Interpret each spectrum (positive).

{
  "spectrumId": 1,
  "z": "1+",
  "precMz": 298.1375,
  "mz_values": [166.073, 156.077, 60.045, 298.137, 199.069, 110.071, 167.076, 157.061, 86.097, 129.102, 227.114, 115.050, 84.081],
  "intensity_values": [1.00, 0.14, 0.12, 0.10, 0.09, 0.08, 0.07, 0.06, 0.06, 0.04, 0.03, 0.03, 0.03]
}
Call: Ion formula C11H21N3NaO5+; adduct and structure open. Another ion of the same compound would help confirm this. RT 26 s.

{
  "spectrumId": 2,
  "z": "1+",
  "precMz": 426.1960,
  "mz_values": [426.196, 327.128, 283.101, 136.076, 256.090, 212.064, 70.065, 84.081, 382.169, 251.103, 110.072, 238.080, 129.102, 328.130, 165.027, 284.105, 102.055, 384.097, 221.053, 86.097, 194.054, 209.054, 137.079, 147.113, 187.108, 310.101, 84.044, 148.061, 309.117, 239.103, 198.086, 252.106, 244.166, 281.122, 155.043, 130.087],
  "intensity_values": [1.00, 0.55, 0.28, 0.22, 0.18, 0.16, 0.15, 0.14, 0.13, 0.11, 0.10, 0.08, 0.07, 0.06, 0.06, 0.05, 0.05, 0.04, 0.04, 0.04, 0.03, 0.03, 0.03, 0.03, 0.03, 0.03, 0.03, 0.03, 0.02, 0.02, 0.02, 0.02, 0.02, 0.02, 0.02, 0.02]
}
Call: C16H29N5NaO7+; most likely C16H29N5O7 as [M+Na]+. No structure assigned. Likely class: Polypeptides. Another ion of the same compound would help confirm this. Estimated probability 0.87. RT 29 s.

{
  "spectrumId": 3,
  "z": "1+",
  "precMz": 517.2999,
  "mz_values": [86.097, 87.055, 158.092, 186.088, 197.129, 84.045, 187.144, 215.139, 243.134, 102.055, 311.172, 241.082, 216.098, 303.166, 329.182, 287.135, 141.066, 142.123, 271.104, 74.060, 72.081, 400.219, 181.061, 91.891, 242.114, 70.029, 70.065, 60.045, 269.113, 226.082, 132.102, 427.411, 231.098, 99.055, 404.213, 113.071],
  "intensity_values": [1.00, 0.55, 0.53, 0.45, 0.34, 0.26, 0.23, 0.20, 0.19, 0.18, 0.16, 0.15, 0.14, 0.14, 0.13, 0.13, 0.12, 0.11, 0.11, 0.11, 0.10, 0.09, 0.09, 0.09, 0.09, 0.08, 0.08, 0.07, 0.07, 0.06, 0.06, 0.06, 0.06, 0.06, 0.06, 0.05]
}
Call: C22H41N6O8+; most likely C22H40N6O8 as [M+H]+. No structure assigned. Likely class: Carboxylic acids and derivatives. Estimated probability 0.90. RT 106 s.
Chance of each structure for C22H40N6O8 [M+H]+: CC(C)CC(N)C(=O)NC(C(=O)NC(CC(N)=O)C(=O)NC(C)C(=O)NC(C(=O)O)C(C)C)C(C)O (in silico): 0.10 | none of these: 0.90

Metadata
Species: Homo sapiens
Mass spectrometer: Q Exactive
Study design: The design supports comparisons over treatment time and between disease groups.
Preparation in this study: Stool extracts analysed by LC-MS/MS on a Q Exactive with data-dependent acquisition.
Sample: time: week 2; clinical group: ulcerative colitis; material: feces
Dataset: Untargeted Metabolomics Samples UCSD
Tags: untargeted metabolomics, LCMS
